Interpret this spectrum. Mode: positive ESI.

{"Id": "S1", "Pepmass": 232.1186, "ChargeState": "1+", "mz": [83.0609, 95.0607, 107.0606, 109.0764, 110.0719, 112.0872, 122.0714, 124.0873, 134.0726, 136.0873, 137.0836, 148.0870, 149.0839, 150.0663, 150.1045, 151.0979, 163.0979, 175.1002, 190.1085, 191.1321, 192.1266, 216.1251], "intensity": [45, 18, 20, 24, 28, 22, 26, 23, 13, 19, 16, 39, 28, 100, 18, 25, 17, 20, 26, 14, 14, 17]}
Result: Tentative composition C11H14N5O+. This ion alone may not settle the call. Confidence 0.88. Retention time: 382 s.
Fragment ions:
  83.0609 C4H7N2+
  95.0607 C5H7N2+
  107.0606 C6H7N2+
  109.0764 C6H9N2+
  110.0719 C5H8N3+
  112.0872 C5H10N3+
  122.0714 C6H8N3+
  124.0873 C6H10N3+
  136.0873 C7H10N3+ (C4H4N2O lost)
  137.0836 C8H11NO+•
  148.0870 C8H10N3+ (C3H4N2O lost)
  149.0839 C9H11NO+•
  150.0663 C7H8N3O+ (C4H6N2 lost)
  151.0979 C7H11N4+ (C4H3NO lost)
  163.0979 C8H11N4+ (C3H3NO lost)
  190.1085 C9H12N5+ (C2H2O lost)

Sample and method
Listed for the study as a whole: Homo sapiens, environmental samples
Mass spectrometer: Orbitrap (Q-Exactive)
Study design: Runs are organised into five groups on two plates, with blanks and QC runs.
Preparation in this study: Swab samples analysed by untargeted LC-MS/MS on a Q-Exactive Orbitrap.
This injection: material: swab
